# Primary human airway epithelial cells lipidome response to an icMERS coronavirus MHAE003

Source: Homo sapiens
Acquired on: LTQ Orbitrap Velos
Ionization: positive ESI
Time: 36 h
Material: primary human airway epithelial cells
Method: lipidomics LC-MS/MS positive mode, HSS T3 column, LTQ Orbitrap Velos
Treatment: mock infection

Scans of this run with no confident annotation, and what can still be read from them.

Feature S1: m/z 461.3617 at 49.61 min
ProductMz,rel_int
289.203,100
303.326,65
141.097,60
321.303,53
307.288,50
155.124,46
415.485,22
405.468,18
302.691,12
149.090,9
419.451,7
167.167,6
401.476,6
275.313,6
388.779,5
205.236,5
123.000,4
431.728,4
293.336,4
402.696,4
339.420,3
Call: Ion formula C29H49O4+; adduct and structure open. A better scan would help confirm this. Some main peaks are unassigned, so the spectrum may be mixed.

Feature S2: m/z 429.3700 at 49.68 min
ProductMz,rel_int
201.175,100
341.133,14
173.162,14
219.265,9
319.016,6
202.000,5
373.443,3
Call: Best ion formula, uncertain: C29H49O2+. A better scan would help confirm this.

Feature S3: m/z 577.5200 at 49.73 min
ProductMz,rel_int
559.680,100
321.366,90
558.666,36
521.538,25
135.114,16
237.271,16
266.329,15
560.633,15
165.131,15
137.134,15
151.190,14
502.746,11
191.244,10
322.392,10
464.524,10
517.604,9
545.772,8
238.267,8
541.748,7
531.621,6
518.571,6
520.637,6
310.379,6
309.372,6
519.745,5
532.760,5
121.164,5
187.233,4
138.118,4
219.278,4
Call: Ion formula C37H69O4+; adduct and structure open. A better scan would help confirm this.

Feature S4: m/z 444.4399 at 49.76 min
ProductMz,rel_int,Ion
115.112,100,C7H15O+
426.654,43,
191.143,14,
97.089,12,
113.117,10,
127.164,9,
416.713,6,
141.179,5,
111.149,5,
425.700,5,
346.429,5,
379.712,4,
133.079,4,
115.918,4,
192.122,4,
151.178,3,
339.695,3,
357.949,3,
353.767,3,
137.128,2,
380.687,2,
232.284,2,
356.754,2,
194.162,2,
Call: Best ion formula, uncertain: C27H58NO3+. (p = 0.70)

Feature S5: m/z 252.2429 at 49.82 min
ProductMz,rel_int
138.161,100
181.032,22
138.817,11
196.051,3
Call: Ion formula C15H30N3+; adduct and structure open. A better scan would help confirm this. Some main peaks are unassigned, so the spectrum may be mixed.

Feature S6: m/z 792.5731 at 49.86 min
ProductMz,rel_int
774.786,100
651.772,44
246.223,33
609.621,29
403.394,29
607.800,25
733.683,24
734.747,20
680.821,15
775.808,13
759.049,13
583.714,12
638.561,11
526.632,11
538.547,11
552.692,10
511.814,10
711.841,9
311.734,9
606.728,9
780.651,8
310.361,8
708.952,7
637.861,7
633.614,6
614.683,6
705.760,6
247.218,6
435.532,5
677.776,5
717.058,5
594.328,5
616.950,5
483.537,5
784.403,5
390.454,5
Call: Best ion formula, uncertain: C42H83NO10P+. Some main peaks are unassigned, so the spectrum may be mixed.

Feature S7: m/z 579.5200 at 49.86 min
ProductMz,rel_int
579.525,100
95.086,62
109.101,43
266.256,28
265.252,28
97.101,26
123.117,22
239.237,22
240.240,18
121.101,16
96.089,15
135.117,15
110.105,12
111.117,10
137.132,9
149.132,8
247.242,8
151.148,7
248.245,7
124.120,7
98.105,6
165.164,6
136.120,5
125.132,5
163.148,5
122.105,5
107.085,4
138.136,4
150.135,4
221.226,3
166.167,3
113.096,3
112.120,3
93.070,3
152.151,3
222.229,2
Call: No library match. Formula: undetermined. Fragments with one fitting formula: 165.164 C12H21+, 163.148 C12H19+, 151.148 C11H19+, 149.132 C11H17+, 137.132 C10H17+, 135.117 C10H15+, 125.132 C9H17+, 123.117 C9H15+, 121.101 C9H13+, 111.117 C8H15+, 109.101 C8H13+, 107.085 C8H11+, 97.101 C7H13+, 95.086 C7H11+.

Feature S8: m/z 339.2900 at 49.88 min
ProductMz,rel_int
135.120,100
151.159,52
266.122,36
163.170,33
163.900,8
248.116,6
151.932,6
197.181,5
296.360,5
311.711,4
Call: Best ion formula, uncertain: C21H39O3+. A better scan would help confirm this. Some main peaks are unassigned, so the spectrum may be mixed.

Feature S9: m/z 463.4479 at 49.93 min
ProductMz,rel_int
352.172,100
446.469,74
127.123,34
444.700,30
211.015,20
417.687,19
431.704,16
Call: Best ion formula, uncertain: C27H55N6+. A better scan would help confirm this.

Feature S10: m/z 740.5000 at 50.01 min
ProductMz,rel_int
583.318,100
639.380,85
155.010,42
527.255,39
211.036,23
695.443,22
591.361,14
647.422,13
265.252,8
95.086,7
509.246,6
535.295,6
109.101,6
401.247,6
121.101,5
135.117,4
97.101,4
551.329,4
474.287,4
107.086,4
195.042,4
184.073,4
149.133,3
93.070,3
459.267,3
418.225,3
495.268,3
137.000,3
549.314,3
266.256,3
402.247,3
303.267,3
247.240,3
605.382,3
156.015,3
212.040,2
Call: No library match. Formula: undetermined. Mass differences fit C2H7N to 695.443. Fragments with one fitting formula: 121.101 C9H13+, 109.101 C8H13+, 95.086 C7H11+.

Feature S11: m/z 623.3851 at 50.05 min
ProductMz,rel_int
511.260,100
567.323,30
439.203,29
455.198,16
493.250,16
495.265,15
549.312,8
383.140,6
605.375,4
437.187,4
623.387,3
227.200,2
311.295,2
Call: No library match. Tentative formulas, best first: C45H51O2+, score 0.51. The first would be C45H50O2 as [M+H]+. Assuming C45H51O2+: fragment formulas: 605.375 C45H49O+, 567.323 C41H43O2+, 549.312 C41H41O+, 511.260 C37H35O2+, 495.265 C37H35O+, 493.250 C37H33O+, 455.198 C33H27O2+, 439.203 C33H27O+, 383.140 C29H19O+. Mass differences fit C4H8 to 567.323.

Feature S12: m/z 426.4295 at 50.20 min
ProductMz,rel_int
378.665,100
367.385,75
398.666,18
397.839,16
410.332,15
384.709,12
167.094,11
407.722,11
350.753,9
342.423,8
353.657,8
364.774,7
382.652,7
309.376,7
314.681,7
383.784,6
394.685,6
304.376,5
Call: Ion formula C27H56NO2+; adduct and structure open. A better scan would help confirm this. Some main peaks are unassigned, so the spectrum may be mixed.

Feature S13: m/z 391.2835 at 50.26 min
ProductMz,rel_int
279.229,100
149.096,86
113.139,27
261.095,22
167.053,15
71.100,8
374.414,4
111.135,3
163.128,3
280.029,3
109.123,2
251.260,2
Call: Best ion formula, uncertain: C24H39O4+.

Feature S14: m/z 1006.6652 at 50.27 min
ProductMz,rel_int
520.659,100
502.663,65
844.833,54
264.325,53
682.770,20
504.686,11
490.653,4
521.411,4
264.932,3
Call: Ion formula C52H96NO17+; adduct and structure open. A better scan would help confirm this. Some main peaks are unassigned, so the spectrum may be mixed.

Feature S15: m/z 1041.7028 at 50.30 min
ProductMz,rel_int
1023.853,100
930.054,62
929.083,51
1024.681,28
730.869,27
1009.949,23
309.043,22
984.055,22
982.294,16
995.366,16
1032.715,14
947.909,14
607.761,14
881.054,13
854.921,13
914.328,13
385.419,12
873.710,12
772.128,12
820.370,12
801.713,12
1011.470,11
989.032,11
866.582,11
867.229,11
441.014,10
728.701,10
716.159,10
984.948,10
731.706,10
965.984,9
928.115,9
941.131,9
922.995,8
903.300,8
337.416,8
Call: Best ion formula, uncertain: C52H101N2O18+. Another ion of the same compound would help confirm this. Some main peaks are unassigned, so the spectrum may be mixed.

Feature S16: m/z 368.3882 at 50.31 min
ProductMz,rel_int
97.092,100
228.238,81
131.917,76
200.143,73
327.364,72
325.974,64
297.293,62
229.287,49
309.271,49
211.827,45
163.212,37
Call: Best ion formula, uncertain: C24H50NO+. A better scan would help confirm this. Some main peaks are unassigned, so the spectrum may be mixed.
